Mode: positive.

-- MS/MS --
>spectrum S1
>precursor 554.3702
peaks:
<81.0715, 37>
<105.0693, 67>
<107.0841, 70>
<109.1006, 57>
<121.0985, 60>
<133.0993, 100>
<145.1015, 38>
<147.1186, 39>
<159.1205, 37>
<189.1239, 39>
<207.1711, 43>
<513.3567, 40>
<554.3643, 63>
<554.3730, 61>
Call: C30H52NO8+; most likely C30H48O8 as [M+NH4]+. No structure assigned. A better scan would help confirm this. RT = 6.7 min.
Possible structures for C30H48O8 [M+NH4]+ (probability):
15% Pladienolide B, CCC(O)C(C)C1OC1CC(C)C=CC=C(C)C1OC(=O)CC(O)CCC(C)(O)C(OC(C)=O)C=CC1C
85% not listed
Fragment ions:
81.0715: C6H9+
105.0693: C8H9+
107.0841: C8H11+
109.1006: C8H13+
145.1015: C11H13+
554.3643: C30H52NO8+ precursor
554.3730: C30H52NO8+ precursor

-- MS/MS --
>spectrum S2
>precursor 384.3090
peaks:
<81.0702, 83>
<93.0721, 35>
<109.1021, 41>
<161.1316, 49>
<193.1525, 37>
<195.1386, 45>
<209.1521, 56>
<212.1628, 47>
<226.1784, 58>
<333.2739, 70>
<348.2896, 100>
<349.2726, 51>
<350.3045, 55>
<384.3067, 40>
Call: Ion formula probably C22H42NO4+. RT = 6.7 min.
Fragment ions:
81.0702: C6H9+
109.1021: C8H13+
195.1386: C12H19O2+
209.1521: C13H21O2+
212.1628: C12H22NO2+
226.1784: C13H24NO2+
348.2896: C22H38NO2+ (loss of 2 H2O)
349.2726: C22H37O3+ (loss of H2O + NH3)
384.3067: C22H42NO4+ precursor

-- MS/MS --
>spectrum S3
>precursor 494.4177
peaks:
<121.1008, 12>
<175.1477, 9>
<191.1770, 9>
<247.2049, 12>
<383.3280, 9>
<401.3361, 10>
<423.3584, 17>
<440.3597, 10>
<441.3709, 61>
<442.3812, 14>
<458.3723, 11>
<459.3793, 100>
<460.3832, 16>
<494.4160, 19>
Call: Ion formula probably C30H56NO4+. RT = 6.9 min.
Possible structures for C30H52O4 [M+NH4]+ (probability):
38% MOGROL, CC(CCC(O)C(C)(C)O)C1CCC2(C)C3CC=C4C(CCC(O)C4(C)C)C3(C)C(O)CC12C
62% not listed
Fragment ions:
191.1770: C14H23+
247.2049: C17H27O+
383.3280: C27H43O+
401.3361: C27H45O2+ (loss of C3H11NO2)
423.3584: C30H47O+ (loss of H9NO3)
441.3709: C30H49O2+ (loss of 2 H2O + NH3)
459.3793: C30H51O3+ (loss of H2O + NH3)
494.4160: C30H56NO4+ precursor

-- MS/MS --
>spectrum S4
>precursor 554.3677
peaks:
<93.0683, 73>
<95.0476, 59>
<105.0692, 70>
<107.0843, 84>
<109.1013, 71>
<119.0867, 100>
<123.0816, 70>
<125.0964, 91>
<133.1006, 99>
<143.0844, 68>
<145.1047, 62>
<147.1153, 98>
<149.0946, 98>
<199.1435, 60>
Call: The ion is C30H52NO8+. A better scan would help confirm this. RT = 6.7 min.
Fragment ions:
93.0683: C7H9+
95.0476: C6H7O+
105.0692: C8H9+
107.0843: C8H11+
109.1013: C8H13+
119.0867: C9H11+
123.0816: C8H11O+
125.0964: C8H13O+
143.0844: C11H11+
149.0946: C10H13O+

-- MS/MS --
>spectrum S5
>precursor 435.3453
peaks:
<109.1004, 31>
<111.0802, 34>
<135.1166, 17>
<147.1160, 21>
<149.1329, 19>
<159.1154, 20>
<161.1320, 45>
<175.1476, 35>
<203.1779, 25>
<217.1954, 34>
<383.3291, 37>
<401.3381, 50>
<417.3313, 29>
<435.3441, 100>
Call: The ion is C27H47O4+. RT = 6.8 min.
Fragment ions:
109.1004: C8H13+
111.0802: C7H11O+
203.1779: C15H23+
217.1954: C16H25+
417.3313: C27H45O3+ (loss of H2O)
435.3441: C27H47O4+ precursor

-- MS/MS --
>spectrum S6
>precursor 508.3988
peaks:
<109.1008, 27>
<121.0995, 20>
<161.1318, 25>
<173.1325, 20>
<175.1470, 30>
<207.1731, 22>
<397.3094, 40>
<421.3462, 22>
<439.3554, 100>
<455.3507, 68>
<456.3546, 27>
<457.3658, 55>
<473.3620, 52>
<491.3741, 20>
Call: C30H54NO5+; most likely C30H50O5 as [M+NH4]+. No structure assigned. RT = 6.7 min.
Fragment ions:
109.1008: C8H13+
173.1325: C13H17+
207.1731: C14H23O+
397.3094: C27H41O2+
455.3507: C30H47O3+ (loss of 2 H2O + NH3)
473.3620: C30H49O4+ (loss of H2O + NH3)
491.3741: C30H51O5+ (loss of NH3)

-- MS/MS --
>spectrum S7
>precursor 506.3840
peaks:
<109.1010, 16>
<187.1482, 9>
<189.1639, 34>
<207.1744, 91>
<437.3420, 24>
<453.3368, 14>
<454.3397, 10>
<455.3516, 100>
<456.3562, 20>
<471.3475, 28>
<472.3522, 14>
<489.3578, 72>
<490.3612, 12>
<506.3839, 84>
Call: C30H52NO5+; most likely C30H48O5 as [M+NH4]+. No structure assigned. RT = 6.4 min.
Fragment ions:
109.1010: C8H13+
187.1482: C14H19+
189.1639: C14H21+
207.1744: C14H23O+
453.3368: C30H45O3+ (loss of 2 H2O + NH3)
471.3475: C30H47O4+ (loss of H2O + NH3)
489.3578: C30H49O5+ (loss of NH3)
506.3839: C30H52NO5+ precursor

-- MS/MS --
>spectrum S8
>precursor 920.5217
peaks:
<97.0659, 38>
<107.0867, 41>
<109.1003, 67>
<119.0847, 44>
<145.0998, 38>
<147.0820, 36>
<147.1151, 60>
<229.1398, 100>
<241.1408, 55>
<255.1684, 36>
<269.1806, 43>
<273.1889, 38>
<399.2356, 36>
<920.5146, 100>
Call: Ion formula probably C45H78NO18+. A better scan would help confirm this. RT = 6.5 min.
Fragment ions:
97.0659: C6H9O+
107.0867: C8H11+
109.1003: C8H13+
119.0847: C9H11+
145.0998: C11H13+
147.0820: C10H11O+
241.1408: C13H21O4+
920.5146: C45H78NO18+ precursor

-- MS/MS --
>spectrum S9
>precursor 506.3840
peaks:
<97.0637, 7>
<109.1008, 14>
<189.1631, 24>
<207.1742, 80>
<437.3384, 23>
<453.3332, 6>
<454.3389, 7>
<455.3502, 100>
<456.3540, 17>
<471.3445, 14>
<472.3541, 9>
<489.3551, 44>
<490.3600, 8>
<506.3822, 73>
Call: C30H52NO5+; most likely C30H48O5 as [M+NH4]+. No structure assigned. RT = 6.4 min.
Fragment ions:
97.0637: C6H9O+
109.1008: C8H13+
189.1631: C14H21+
207.1742: C14H23O+
453.3332: C30H45O3+ (loss of 2 H2O + NH3)
471.3445: C30H47O4+ (loss of H2O + NH3)
489.3551: C30H49O5+ (loss of NH3)
506.3822: C30H52NO5+ precursor

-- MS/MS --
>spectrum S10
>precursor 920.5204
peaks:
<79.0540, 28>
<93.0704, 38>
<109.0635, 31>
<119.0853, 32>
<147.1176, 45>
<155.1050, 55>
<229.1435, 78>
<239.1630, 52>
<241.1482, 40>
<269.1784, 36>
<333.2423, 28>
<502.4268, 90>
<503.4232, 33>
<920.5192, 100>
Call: Low-mass fragments fit 93.0704 C7H9+. RT = 6.8 min

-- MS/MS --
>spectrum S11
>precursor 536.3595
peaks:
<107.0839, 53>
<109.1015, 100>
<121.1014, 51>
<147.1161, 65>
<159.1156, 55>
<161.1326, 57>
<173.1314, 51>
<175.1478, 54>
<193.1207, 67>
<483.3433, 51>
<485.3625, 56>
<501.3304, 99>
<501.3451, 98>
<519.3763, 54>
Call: Ion formula probably C30H50NO7+. A better scan would help confirm this. RT = 6.5 min.
Fragment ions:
107.0839: C8H11+
109.1015: C8H13+
173.1314: C13H17+
193.1207: C12H17O2+

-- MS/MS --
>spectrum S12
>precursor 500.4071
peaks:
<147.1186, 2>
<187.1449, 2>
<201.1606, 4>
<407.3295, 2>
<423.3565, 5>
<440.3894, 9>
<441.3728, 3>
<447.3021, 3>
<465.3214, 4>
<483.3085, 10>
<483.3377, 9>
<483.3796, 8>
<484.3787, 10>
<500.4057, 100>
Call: Ion formula probably C32H54NO3+. A better scan would help confirm this. RT = 6.5 min.
Fragment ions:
407.3295: C29H43O+ (loss of C3H11NO2)
423.3565: C30H47O+ (loss of C2H7NO2)
440.3894: C30H50NO+ (loss of C2H4O2)
441.3728: C30H49O2+ (loss of C2H5NO)
483.3796: C32H51O3+ (loss of NH3)
484.3787: C31H50NO3+ (loss of CH4)
500.4057: C32H54NO3+ precursor

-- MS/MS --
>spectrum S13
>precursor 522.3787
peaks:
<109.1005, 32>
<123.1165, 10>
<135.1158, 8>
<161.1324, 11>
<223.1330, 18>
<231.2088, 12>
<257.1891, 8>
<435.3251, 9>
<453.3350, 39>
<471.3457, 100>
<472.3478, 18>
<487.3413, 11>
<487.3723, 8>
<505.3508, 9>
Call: C30H52NO6+; most likely C30H48O6 as [M+NH4]+. No structure assigned. RT = 6.6 min

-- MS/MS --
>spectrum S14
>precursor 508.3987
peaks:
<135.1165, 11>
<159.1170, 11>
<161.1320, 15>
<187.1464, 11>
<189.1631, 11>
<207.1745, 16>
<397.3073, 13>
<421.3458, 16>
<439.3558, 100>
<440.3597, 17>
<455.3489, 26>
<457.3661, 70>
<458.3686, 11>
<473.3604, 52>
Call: C30H54NO5+; most likely C30H50O5 as [M+NH4]+. No structure assigned. RT = 6.5 min

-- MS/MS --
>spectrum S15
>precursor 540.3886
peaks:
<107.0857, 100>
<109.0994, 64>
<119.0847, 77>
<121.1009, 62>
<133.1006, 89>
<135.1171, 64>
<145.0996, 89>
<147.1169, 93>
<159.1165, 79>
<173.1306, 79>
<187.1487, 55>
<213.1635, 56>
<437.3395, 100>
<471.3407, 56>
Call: C30H54NO7+; most likely C30H50O7 as [M+NH4]+. No structure assigned. RT = 6.8 min.
Fragment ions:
107.0857: C8H11+
109.0994: C8H13+
119.0847: C9H11+
145.0996: C11H13+
173.1306: C13H17+
187.1487: C14H19+
213.1635: C16H21+

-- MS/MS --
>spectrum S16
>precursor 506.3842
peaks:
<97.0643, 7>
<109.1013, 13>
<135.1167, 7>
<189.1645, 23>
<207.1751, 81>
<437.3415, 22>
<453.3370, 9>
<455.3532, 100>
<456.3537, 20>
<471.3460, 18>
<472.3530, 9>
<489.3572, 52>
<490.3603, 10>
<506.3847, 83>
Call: C30H52NO5+; most likely C30H48O5 as [M+NH4]+. No structure assigned. RT = 6.4 min.
Fragment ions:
97.0643: C6H9O+
109.1013: C8H13+
189.1645: C14H21+
207.1751: C14H23O+
453.3370: C30H45O3+ (loss of 2 H2O + NH3)
471.3460: C30H47O4+ (loss of H2O + NH3)
489.3572: C30H49O5+ (loss of NH3)
506.3847: C30H52NO5+ precursor

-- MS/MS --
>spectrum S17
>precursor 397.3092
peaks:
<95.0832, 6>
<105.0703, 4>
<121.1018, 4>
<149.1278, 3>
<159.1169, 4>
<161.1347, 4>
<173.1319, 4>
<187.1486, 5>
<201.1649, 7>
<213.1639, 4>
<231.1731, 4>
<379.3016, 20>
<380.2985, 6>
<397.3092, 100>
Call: Ion formula probably C27H41O2+. RT = 6.7 min.
Possible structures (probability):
10% delta7-Dafachronic acid, CC(CCCC(C)C1CCC2C3=CCC4CC(=O)CCC4(C)C3CCC21C)C(=O)O as [M+H-H2O]+
3% CC(=O)C12C3CCCCC3C1CC1C3CCC4CC(=O)CCC4(C)C3CCC12C as [M+H]+
87% not listed
Fragment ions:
105.0703: C8H9+
173.1319: C13H17+
187.1486: C14H19+
201.1649: C15H21+
213.1639: C16H21+
231.1731: C16H23O+
379.3016: C27H39O+ (loss of H2O)
397.3092: C27H41O2+ precursor

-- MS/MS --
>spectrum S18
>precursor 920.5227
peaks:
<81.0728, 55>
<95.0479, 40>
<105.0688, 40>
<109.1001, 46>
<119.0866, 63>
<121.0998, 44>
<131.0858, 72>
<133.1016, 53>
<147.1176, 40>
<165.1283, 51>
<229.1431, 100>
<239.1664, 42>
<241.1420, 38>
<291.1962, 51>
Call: Ion formula probably C45H78NO18+. A better scan would help confirm this. RT = 6.4 min.
Fragment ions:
95.0479: C6H7O+
105.0688: C8H9+
109.1001: C8H13+
119.0866: C9H11+
131.0858: C10H11+
165.1283: C11H17O+
229.1431: C12H21O4+
241.1420: C13H21O4+
291.1962: C18H27O3+

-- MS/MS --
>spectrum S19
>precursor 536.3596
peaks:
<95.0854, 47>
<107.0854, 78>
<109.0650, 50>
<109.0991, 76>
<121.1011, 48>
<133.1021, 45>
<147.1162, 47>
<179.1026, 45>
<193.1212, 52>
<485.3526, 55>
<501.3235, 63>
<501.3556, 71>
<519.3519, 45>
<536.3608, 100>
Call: Ion formula probably C30H50NO7+. Another ion of the same compound would help confirm this. RT = 6.9 min.
Fragment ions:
95.0854: C7H11+
107.0854: C8H11+
109.0650: C7H9O+
109.0991: C8H13+
193.1212: C12H17O2+
501.3235: C30H45O6+ (loss of H2O + NH3)
536.3608: C30H50NO7+ precursor

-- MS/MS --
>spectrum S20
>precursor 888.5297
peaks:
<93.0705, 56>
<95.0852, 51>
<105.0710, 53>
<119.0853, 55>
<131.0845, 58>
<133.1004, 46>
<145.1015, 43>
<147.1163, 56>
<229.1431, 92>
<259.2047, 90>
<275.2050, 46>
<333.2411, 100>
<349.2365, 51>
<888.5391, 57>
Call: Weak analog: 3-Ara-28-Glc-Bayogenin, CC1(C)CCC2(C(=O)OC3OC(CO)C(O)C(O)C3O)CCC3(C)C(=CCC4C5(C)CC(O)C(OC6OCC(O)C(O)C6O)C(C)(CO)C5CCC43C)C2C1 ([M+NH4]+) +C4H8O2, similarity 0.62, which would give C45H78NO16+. Low-mass fragments fit 93.0705 C7H9+. RT = 6.8 min

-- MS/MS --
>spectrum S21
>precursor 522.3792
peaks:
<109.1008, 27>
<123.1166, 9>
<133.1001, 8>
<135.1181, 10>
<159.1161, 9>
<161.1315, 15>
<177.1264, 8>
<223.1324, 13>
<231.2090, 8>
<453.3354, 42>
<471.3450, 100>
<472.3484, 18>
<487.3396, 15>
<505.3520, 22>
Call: C30H52NO6+; most likely C30H48O6 as [M+NH4]+. No structure assigned. RT = 6.5 min

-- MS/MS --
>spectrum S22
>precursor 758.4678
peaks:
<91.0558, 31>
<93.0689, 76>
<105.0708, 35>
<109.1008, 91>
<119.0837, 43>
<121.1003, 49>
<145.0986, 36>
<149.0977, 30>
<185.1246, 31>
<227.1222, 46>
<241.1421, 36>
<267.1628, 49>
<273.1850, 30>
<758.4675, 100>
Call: No confident match or formula. RT = 6.6 min

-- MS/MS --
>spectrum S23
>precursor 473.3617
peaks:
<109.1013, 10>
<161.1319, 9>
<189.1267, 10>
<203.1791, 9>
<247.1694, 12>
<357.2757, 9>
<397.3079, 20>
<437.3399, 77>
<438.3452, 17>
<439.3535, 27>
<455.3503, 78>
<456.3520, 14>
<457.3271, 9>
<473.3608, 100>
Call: Ion formula probably C30H49O4+. A better scan would help confirm this. RT = 6.6 min.
Fragment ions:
109.1013: C8H13+
189.1267: C13H17O+
203.1791: C15H23+
247.1694: C16H23O2+
357.2757: C24H37O2+
397.3079: C27H41O2+ (loss of C3H8O2)
437.3399: C30H45O2+ (loss of 2 H2O)
455.3503: C30H47O3+ (loss of H2O)
457.3271: C29H45O4+ (loss of CH4)
473.3608: C30H49O4+ precursor

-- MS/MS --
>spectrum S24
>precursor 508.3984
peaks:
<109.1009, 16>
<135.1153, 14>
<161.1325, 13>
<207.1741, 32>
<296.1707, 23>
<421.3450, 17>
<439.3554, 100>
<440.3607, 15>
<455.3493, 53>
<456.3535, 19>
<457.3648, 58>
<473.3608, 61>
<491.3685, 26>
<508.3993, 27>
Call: C30H54NO5+; most likely C30H50O5 as [M+NH4]+. No structure assigned. RT = 6.8 min.
Fragment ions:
109.1009: C8H13+
207.1741: C14H23O+
455.3493: C30H47O3+ (loss of 2 H2O + NH3)
473.3608: C30H49O4+ (loss of H2O + NH3)
491.3685: C30H51O5+ (loss of NH3)
508.3993: C30H54NO5+ precursor

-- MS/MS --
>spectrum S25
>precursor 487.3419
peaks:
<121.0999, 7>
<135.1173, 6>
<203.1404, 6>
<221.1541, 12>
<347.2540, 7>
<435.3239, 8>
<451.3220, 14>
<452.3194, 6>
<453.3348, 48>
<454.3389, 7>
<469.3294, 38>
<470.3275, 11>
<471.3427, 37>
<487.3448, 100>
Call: The ion is C30H47O5+. RT = 6.6 min

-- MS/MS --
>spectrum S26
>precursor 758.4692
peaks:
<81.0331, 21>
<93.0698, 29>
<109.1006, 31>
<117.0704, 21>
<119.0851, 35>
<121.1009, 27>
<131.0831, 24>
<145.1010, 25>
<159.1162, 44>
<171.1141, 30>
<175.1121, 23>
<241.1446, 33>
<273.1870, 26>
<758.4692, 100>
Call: Ion formula probably C39H68NO13+. RT = 6.9 min.
Fragment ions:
81.0331: C5H5O+
93.0698: C7H9+
109.1006: C8H13+
117.0704: C9H9+
119.0851: C9H11+
145.1010: C11H13+
175.1121: C12H15O+
241.1446: C13H21O4+
273.1870: C18H25O2+
758.4692: C39H68NO13+ precursor

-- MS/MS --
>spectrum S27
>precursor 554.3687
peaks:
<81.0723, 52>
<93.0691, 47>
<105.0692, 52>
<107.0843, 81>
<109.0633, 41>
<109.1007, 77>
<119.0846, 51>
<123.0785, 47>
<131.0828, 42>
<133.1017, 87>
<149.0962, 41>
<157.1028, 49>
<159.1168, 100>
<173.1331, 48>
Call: C30H52NO8+; most likely C30H48O8 as [M+NH4]+. No structure assigned. A better scan would help confirm this. RT = 6.5 min.
Possible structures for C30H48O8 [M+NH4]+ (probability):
12% Pladienolide B, CCC(O)C(C)C1OC1CC(C)C=CC=C(C)C1OC(=O)CC(O)CCC(C)(O)C(OC(C)=O)C=CC1C
88% not listed
Fragment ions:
93.0691: C7H9+
105.0692: C8H9+
107.0843: C8H11+
109.0633: C7H9O+
109.1007: C8H13+
119.0846: C9H11+
123.0785: C8H11O+
149.0962: C10H13O+
173.1331: C13H17+

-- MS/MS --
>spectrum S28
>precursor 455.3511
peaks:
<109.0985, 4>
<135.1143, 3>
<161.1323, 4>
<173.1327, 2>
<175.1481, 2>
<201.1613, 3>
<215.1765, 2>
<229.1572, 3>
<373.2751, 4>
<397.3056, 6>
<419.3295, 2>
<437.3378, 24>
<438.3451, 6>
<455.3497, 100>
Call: C30H47O3+; most likely C30H46O3 as [M+H]+. No structure assigned. RT = 6.5 min.
Fragment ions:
173.1327: C13H17+
201.1613: C15H21+
215.1765: C16H23+
229.1572: C16H21O+
373.2751: C24H37O3+ (loss of C6H10)
397.3056: C27H41O2+ (loss of C3H6O)
419.3295: C30H43O+ (loss of 2 H2O)
437.3378: C30H45O2+ (loss of H2O)
455.3497: C30H47O3+ precursor

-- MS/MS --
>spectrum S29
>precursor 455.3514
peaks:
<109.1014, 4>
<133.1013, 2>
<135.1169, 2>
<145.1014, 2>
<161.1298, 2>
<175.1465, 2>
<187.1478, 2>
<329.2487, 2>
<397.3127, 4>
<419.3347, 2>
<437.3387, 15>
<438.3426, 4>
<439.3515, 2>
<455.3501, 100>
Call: C30H47O3+; most likely C30H46O3 as [M+H]+. No structure assigned. RT = 6.7 min.
Fragment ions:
109.1014: C8H13+
145.1014: C11H13+
187.1478: C14H19+
329.2487: C22H33O2+
397.3127: C27H41O2+ (loss of C3H6O)
419.3347: C30H43O+ (loss of 2 H2O)
437.3387: C30H45O2+ (loss of H2O)
455.3501: C30H47O3+ precursor

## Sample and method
Source given for the study: eudicotyledons
Mass spectrometer: Maxis II q-TOF
Preparation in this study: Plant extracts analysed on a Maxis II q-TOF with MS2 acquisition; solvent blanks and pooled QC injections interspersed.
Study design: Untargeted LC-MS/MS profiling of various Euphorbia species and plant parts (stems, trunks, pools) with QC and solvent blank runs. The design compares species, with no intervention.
Study: Various plant parts
Tags: Euphorbia, LC-MS
Repository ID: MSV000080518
